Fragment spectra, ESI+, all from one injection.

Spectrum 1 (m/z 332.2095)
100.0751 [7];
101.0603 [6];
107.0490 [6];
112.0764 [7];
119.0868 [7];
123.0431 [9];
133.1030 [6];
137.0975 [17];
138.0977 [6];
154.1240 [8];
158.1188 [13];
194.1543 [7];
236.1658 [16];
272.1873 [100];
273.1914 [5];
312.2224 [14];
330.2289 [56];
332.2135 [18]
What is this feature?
Tentative composition C16H30NO6+. This scan alone may not settle the call. Confidence 0.64. Retention 186 s.
Peak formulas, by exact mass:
- 272.1873: C14H26NO4+ (C2H4O2 lost)
- 236.1658: C14H22NO2+ (C2H8O4 lost)
- 194.1543: C12H20NO+ (C4H10O5 lost)
- 158.1188: C8H16NO2+ (C8H14O4 lost)
- 154.1240: C9H16NO+ (C7H14O5 lost)
- 137.0975: C9H13O+ (C7H17NO5 lost)
- 133.1030: C10H13+ (C6H17NO6 lost)
- 123.0431: C7H7O2+
- 119.0868: C9H11+
- 112.0764: C6H10NO+
- 107.0490: C7H7O+
- 101.0603: C5H9O2+
- 100.0751: C5H10NO+

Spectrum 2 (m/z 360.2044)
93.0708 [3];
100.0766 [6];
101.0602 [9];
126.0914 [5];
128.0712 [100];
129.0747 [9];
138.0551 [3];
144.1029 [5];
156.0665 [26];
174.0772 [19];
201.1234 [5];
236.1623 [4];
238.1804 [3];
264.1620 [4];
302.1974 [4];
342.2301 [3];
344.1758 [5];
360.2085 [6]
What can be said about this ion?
Ion C17H30NO7+, likely [M+H]+ of C17H29NO7; structure open. Confidence 0.86. Retention 187 s.
Peak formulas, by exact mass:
- 264.1620: C15H22NO3+ (C2H8O4 lost)
- 174.0772: C7H12NO4+ (C10H18O3 lost)
- 156.0665: C7H10NO3+
- 144.1029: C7H14NO2+
- 128.0712: C6H10NO2+
- 126.0914: C7H12NO+
- 101.0602: C5H9O2+
- 100.0766: C5H10NO+

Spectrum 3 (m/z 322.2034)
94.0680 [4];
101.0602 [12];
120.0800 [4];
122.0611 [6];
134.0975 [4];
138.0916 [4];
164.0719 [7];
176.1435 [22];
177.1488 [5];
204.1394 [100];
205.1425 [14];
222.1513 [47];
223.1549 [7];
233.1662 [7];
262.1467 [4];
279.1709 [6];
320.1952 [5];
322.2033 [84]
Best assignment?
Tentative composition C18H28NO4+. Confidence 0.66. Retention 191 s.
Ranked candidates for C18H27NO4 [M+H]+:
- CCCCCCC1=CC(=NOC(=O)CCCOC)C(C)=CC1=O (12%)
- none of these (88%)
Peak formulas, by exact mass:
- 322.2033: C18H28NO4+ precursor
- 262.1467: C15H20NO3+ (C3H8O lost)
- 222.1513: C13H20NO2+ (C5H8O2 lost)
- 204.1394: C13H18NO+ (C5H10O3 lost)
- 176.1435: C12H18N+ (C6H10O4 lost)
- 164.0719: C9H10NO2+ (C9H18O2 lost)
- 122.0611: C7H8NO+
- 120.0800: C8H10N+
- 101.0602: C5H9O2+

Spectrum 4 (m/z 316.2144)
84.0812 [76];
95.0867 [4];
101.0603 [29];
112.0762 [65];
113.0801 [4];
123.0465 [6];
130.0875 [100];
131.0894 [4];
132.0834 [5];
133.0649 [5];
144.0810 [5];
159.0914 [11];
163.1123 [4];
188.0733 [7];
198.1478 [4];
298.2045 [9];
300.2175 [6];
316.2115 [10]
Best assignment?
Tentative composition C16H30NO5+. Confidence 0.82. Retention 192 s.
Peak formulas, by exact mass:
- 316.2115: C16H30NO5+ precursor
- 298.2045: C16H28NO4+ (H2O lost)
- 198.1478: C11H20NO2+ (C5H10O3 lost)
- 144.0810: C10H10N+ (C6H20O5 lost)
- 133.0649: C9H9O+ (C7H21NO4 lost)
- 130.0875: C6H12NO2+ (C10H18O3 lost)
- 112.0762: C6H10NO+
- 101.0603: C5H9O2+
- 95.0867: C7H11+
- 84.0812: C5H10N+

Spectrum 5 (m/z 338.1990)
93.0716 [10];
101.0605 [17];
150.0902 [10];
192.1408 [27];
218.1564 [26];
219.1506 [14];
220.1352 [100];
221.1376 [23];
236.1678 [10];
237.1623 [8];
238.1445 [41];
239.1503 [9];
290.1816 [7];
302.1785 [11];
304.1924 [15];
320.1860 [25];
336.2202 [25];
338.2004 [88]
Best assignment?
Ion C18H28NO5+, likely [M+H]+ of C18H27NO5; structure open. Confidence 0.79. Retention 203 s.
Peak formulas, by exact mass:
- 338.2004: C18H28NO5+ precursor
- 320.1860: C18H26NO4+ (H2O lost)
- 302.1785: C18H24NO3+ (2 H2O lost)
- 238.1445: C13H20NO3+ (C5H8O2 lost)
- 220.1352: C13H18NO2+ (C5H10O3 lost)
- 218.1564: C14H20NO+ (C4H8O4 lost)
- 192.1408: C12H18NO+ (C6H10O4 lost)
- 150.0902: C9H12NO+ (C9H16O4 lost)
- 101.0605: C5H9O2+
- 93.0716: C7H9+

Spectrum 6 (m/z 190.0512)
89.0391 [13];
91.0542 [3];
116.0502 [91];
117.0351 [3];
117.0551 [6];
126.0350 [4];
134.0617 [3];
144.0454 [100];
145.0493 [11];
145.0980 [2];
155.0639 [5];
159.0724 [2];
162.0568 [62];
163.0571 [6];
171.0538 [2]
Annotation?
Likely Kynurenic acid, O=C(O)c1cc(=O)c2ccccc2[nH]1 (C10H7NO3, [M+H]+). Class: Quinolines and derivatives. Confidence 0.89. Retention 204 s.
Ranked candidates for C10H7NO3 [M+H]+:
- Kynurenic acid, O=C(O)c1cc(=O)c2ccccc2[nH]1 (89%)
- none of these (11%)
Peak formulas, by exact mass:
- 162.0568: C9H8NO2+ (CO lost)
- 144.0454: C9H6NO+ (CH2O2 lost)
- 116.0502: C8H6N+ (C2H2O3 lost)
- 89.0391: C7H5+ (C3H3NO3 lost)

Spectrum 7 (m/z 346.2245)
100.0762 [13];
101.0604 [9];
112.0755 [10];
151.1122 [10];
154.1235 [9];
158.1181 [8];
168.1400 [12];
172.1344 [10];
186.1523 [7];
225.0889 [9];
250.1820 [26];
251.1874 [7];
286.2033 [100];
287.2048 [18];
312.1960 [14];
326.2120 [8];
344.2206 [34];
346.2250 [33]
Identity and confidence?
Ion C17H32NO6+, likely [M+H]+ of C17H31NO6; structure open. Confidence 0.82. Retention 204 s.
Peak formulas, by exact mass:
- 286.2033: C15H28NO4+ (C2H4O2 lost)
- 250.1820: C15H24NO2+ (C2H8O4 lost)
- 172.1344: C9H18NO2+ (C8H14O4 lost)
- 168.1400: C10H18NO+ (C7H14O5 lost)
- 158.1181: C8H16NO2+ (C9H16O4 lost)
- 154.1235: C9H16NO+ (C8H16O5 lost)
- 151.1122: C10H15O+ (C7H17NO5 lost)
- 112.0755: C6H10NO+
- 101.0604: C5H9O2+
- 100.0762: C5H10NO+

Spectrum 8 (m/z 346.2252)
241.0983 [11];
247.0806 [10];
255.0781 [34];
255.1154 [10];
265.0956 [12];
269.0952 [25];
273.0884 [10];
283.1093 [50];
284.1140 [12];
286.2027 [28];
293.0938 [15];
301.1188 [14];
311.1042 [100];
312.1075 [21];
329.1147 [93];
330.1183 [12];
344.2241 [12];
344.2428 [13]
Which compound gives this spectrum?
Tentative composition C17H32NO6+. This scan alone may not settle the call. Much of the strong signal is not assigned to this ion. Retention 206 s.

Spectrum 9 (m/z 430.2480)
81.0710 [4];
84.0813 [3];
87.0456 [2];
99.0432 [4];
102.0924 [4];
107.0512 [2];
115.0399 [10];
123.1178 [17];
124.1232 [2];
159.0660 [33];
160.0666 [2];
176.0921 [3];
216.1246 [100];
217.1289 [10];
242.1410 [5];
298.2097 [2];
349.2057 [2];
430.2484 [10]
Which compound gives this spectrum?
Likely COC(=O)CCC(=O)OCCN1C(C)(C)CC(OC(=O)CCC(=O)OC)CC1(C)C (C21H35NO8, [M+H]+). Confidence 0.78. Retention 209 s.
Ranked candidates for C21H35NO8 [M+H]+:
- COC(=O)CCC(=O)OCCN1C(C)(C)CC(OC(=O)CCC(=O)OC)CC1(C)C (78%)
- none of these (22%)
Peak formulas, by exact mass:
- 430.2484: C21H36NO8+ precursor
- 242.1410: C12H20NO4+ (C9H16O4 lost)
- 216.1246: C10H18NO4+
- 159.0660: C7H11O4+ from *CCOC(=O)CCC(=O)OC
- 123.1178: C9H15+
- 115.0399: C5H7O3+ from *C(=O)CCC(=O)OC

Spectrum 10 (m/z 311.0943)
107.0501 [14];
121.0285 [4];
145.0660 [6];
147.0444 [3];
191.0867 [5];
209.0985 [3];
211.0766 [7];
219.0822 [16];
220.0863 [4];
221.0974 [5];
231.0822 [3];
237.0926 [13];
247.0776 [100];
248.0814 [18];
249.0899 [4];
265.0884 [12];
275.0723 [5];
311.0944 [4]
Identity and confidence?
Ion C18H15O5+, likely [M+H]+ of C18H14O5; structure open. Confidence 0.88. Retention 210 s.
Peak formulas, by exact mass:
- 311.0944: C18H15O5+ precursor
- 275.0723: C18H11O3+ (2 H2O lost)
- 265.0884: C17H13O3+ (CH2O2 lost)
- 249.0899: C17H13O2+ (CH2O3 lost)
- 247.0776: C17H11O2+ (CH2O2 + H2O lost)
- 237.0926: C16H13O2+ (C2H2O3 lost)
- 221.0974: C16H13O+ (C2H2O4 lost)
- 219.0822: C16H11O+ (C2H4O4 lost)
- 211.0766: C14H11O2+ (C4H4O3 lost)
- 191.0867: C15H11+ (C3H4O5 lost)
- 145.0660: C10H9O+ (C8H6O4 lost)
- 107.0501: C7H7O+

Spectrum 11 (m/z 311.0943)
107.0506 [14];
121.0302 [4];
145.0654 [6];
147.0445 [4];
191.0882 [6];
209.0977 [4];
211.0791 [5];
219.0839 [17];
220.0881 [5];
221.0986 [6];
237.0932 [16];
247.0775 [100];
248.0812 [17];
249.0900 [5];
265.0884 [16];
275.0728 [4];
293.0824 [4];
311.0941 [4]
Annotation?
Ion C18H15O5+, likely [M+H]+ of C18H14O5; structure open. Confidence 0.88. Retention 212 s.
Peak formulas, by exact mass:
- 311.0941: C18H15O5+ precursor
- 275.0728: C18H11O3+ (2 H2O lost)
- 265.0884: C17H13O3+ (CH2O2 lost)
- 249.0900: C17H13O2+ (CH2O3 lost)
- 247.0775: C17H11O2+ (CH2O2 + H2O lost)
- 237.0932: C16H13O2+ (C2H2O3 lost)
- 221.0986: C16H13O+ (C2H2O4 lost)
- 209.0977: C15H13O+ (C3H2O4 lost)
- 145.0654: C10H9O+ (C8H6O4 lost)
- 121.0302: C7H5O2+ (C11H10O3 lost)
- 107.0506: C7H7O+

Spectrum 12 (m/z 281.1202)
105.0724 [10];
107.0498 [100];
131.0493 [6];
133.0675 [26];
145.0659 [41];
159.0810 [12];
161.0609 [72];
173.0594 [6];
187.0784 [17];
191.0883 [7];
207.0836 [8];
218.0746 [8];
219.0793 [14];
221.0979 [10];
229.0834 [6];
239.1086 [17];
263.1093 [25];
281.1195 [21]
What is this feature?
Ion formula C18H17O3+; adduct and structure open. Confidence 1.00. Retention 217 s.
Ranked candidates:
- Enterolactone, O=C1OCC(Cc2cccc(O)c2)C1Cc1cccc(O)c1 as [M+H-H2O]+ (24%)
- O=CC(=Cc1ccc(O)cc1)CC=Cc1ccc(O)cc1 as [M+H]+ (9%)
- none of these (67%)
Peak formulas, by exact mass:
- 281.1195: C18H17O3+ precursor
- 263.1093: C18H15O2+ (H2O lost)
- 239.1086: C16H15O2+ (C2H2O lost)
- 221.0979: C16H13O+ (C2H4O2 lost)
- 219.0793: C16H11O+ (C2H6O2 lost)
- 173.0594: C11H9O2+ (C7H8O lost)
- 161.0609: C10H9O2+ (C8H8O lost)
- 159.0810: C11H11O+ (C7H6O2 lost)
- 145.0659: C10H9O+ (C8H8O2 lost)
- 131.0493: C9H7O+ (C9H10O2 lost)
- 107.0498: C7H7O+ (C11H10O2 lost)

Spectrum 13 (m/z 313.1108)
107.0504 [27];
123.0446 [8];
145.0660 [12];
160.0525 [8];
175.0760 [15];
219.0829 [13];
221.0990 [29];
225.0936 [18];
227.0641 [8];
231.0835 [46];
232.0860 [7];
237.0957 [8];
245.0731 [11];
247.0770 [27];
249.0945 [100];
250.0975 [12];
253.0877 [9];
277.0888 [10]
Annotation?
Ion C18H17O5+, likely [M+H]+ of C18H16O5; structure open. Confidence 0.91. Retention 217 s.
Peak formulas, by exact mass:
- 277.0888: C18H13O3+ (2 H2O lost)
- 253.0877: C16H13O3+ (C2H4O2 lost)
- 247.0770: C17H11O2+ (CH6O3 lost)
- 231.0835: C17H11O+ (CH6O4 lost)
- 225.0936: C15H13O2+ (C3H4O3 lost)
- 221.0990: C16H13O+ (C2H4O4 lost)
- 219.0829: C16H11O+ (C2H6O4 lost)
- 175.0760: C11H11O2+ (C7H6O3 lost)
- 145.0660: C10H9O+ (C8H8O4 lost)
- 123.0446: C7H7O2+ (C11H10O3 lost)
- 107.0504: C7H7O+

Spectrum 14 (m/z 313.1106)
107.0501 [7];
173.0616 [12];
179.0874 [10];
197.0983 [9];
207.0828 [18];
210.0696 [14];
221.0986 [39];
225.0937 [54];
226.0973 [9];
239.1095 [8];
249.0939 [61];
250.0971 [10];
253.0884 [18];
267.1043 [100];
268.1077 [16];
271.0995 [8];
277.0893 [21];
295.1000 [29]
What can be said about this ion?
Ion C18H17O5+, likely [M+H]+ of C18H16O5; structure open. Confidence 0.90. Retention 222 s.
Peak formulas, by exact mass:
- 295.1000: C18H15O4+ (H2O lost)
- 277.0893: C18H13O3+ (2 H2O lost)
- 271.0995: C16H15O4+ (C2H2O lost)
- 267.1043: C17H15O3+ (CH2O2 lost)
- 253.0884: C16H13O3+ (C2H4O2 lost)
- 249.0939: C17H13O2+ (CH2O2 + H2O lost)
- 239.1095: C16H15O2+ (C2H2O3 lost)
- 225.0937: C15H13O2+ (C3H4O3 lost)
- 221.0986: C16H13O+ (C2H4O4 lost)
- 207.0828: C15H11O+ (C3H6O4 lost)
- 197.0983: C14H13O+ (C4H4O4 lost)
- 179.0874: C14H11+ (C4H6O5 lost)
- 173.0616: C11H9O2+ (C7H8O3 lost)
- 107.0501: C7H7O+

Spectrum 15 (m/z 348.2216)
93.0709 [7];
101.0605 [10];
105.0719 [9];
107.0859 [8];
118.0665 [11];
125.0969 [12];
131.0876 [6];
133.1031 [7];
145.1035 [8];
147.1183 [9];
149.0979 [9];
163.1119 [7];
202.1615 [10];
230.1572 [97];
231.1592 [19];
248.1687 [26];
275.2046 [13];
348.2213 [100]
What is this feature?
Ion formula C20H30NO4+; adduct and structure open. Retention 232 s.

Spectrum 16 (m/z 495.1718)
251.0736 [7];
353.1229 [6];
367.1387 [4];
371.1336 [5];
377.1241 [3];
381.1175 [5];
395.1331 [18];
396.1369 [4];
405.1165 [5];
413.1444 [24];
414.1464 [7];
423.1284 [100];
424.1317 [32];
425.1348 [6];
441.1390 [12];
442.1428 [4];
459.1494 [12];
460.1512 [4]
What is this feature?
Tentative composition C27H27O9+. Much of the strong signal is not assigned to this ion. Retention 233 s.

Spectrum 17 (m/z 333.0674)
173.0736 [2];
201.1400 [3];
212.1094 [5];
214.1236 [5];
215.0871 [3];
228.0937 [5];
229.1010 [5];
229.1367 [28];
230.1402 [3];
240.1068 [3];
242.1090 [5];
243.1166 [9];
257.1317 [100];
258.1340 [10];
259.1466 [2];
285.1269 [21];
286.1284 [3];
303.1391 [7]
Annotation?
Likely metal adduct ion. Confidence 0.50. Retention 235 s.

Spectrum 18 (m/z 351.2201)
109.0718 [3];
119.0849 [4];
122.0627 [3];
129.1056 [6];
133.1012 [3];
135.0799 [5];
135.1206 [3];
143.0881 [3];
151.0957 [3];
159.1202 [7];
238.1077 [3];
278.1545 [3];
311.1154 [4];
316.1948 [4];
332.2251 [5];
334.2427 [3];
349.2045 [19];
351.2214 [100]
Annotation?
Ion formula C20H31O5+; adduct and structure open. This scan alone may not settle the call. Retention 269 s.

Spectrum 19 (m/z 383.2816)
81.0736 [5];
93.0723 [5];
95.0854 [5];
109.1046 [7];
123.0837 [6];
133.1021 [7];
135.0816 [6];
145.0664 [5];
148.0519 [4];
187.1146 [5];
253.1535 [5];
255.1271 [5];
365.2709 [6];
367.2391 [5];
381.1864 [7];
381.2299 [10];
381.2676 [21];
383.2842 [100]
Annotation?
Tentative composition C22H39O5+. Retention 302 s.

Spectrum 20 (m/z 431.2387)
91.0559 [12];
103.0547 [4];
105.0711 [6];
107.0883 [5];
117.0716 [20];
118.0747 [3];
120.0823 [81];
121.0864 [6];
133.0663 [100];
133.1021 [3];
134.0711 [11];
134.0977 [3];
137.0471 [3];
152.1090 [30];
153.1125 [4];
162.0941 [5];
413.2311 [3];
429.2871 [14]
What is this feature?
Tentative composition C27H31N2O3+. Confidence 0.61. Retention 331 s.
Ranked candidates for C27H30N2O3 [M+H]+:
- Cc1cc(C)cc(C(=O)NC(Cc2ccccc2)C(=O)NC(CO)Cc2ccccc2)c1 (in silico) (11%)
- none of these (89%)
Peak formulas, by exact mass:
- 152.1090: C9H14NO+
- 133.0663: C9H9O+
- 120.0823: C8H10N+
- 117.0716: C9H9+
- 105.0711: C8H9+
- 103.0547: C8H7+
- 91.0559: C7H7+

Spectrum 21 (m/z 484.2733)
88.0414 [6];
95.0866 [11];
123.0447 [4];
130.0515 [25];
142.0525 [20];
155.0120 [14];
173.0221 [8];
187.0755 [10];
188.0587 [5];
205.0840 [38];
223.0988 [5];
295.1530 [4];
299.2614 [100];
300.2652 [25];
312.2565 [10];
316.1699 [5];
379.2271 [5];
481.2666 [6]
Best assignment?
Probably LPS 15:0, C21H42NO9P, as [M+H]+. Confidence 0.86. Retention 361 s.
Peak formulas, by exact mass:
- 379.2271: C18H36O6P+ (C3H7NO3 lost)
- 312.2565: C18H34NO3+ (C3H9O6P lost)
- 299.2614: C18H35O3+ (C3H8NO6P lost)
- 205.0840: C12H13O3+
- 187.0755: C12H11O2+
- 130.0515: C5H8NO3+
- 123.0447: C7H7O2+
- 95.0866: C7H11+

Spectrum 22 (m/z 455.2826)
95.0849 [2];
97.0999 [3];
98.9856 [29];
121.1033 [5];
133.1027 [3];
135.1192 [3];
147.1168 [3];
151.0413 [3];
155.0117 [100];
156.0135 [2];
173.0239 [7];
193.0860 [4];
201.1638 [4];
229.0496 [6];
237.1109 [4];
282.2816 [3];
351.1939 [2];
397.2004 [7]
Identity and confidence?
Ion C21H44O8P+, likely [M+H]+ of C21H43O8P; structure open. Class: Glycerophospholipids. Confidence 0.94. Retention 392 s.
Peak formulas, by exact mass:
- 397.2004: C17H34O8P+ (C4H10 lost)
- 237.1109: C13H17O4+
- 98.9856: H4O4P+

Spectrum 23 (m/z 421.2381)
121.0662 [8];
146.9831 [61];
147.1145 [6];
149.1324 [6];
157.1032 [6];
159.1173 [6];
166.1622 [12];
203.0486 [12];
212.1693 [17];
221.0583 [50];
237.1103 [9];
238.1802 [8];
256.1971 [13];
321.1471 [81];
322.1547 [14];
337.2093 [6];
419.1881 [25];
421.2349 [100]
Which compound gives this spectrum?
[M+Na]+ of C18H39O7P; a weak lead is Tri(butoxyethyl)phosphate, CCCCOCCOP(=O)(OCCOCCCC)OCCOCCCC or something close to it. Confidence 0.60. Retention 403 s.
Ranked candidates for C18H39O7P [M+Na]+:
- Tri(butoxyethyl)phosphate, CCCCOCCOP(=O)(OCCOCCCC)OCCOCCCC (39%)
- none of these (61%)
Peak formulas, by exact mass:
- 421.2349: C18H39NaO7P+ precursor
- 321.1471: C12H27NaO6P+ (C6H12O lost)
- 159.1173: C12H15+
- 157.1032: C12H13+
- 149.1324: C11H17+
- 121.0662: C8H9O+

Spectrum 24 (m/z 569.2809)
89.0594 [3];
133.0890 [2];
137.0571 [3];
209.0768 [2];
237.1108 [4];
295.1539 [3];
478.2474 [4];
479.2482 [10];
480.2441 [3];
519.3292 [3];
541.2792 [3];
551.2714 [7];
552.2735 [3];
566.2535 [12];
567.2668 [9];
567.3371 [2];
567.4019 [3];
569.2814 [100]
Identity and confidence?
Tentative composition C33H37N4O5+. This scan alone may not settle the call. Confidence 0.74. Retention 428 s.
Peak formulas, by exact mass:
- 569.2814: C33H37N4O5+ precursor
- 551.2714: C33H35N4O4+ (H2O lost)
- 541.2792: C32H37N4O4+ (CO lost)
- 479.2482: C30H31N4O2+ (C3H6O3 lost)
- 478.2474: C31H32N3O2+ (C2H5NO3 lost)
- 237.1108: C13H17O4+
- 137.0571: C3H9N2O4+

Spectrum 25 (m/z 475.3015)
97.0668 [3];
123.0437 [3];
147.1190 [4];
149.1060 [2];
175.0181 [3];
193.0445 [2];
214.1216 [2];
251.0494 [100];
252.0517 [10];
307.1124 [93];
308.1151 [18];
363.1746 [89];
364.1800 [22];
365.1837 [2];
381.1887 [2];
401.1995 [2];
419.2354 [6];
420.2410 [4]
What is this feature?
Tentative composition C28H44O4P+. This scan alone may not settle the call. Confidence 0.55. Retention 478 s.
Ranked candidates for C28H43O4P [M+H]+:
- bis(2,4-ditert-butylphenyl) hydrogen phosphate, CC(C)(C)c1ccc(OP(=O)(O)Oc2ccc(C(C)(C)C)cc2C(C)(C)C)c(C(C)(C)C)c1 (24%)
- bis(2,6-ditert-butylphenyl) hydrogen phosphate, CC(C)(C)c1cccc(C(C)(C)C)c1OP(=O)(O)Oc1c(C(C)(C)C)cccc1C(C)(C)C (4%)
- none of these (72%)
Peak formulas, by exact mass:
- 419.2354: C24H36O4P+ (C4H8 lost)
- 363.1746: C20H28O4P+ (C8H16 lost)
- 307.1124: C16H20O4P+ (C12H24 lost)

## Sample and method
Organism or sample type: Ceratotherium simum simum
Acquired on: maXis
Preparation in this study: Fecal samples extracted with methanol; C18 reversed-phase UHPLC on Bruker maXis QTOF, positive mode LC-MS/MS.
This injection: material: feces; method: C18 UHPLC, Bruker maXis QTOF, positive mode; extract: methanol
Data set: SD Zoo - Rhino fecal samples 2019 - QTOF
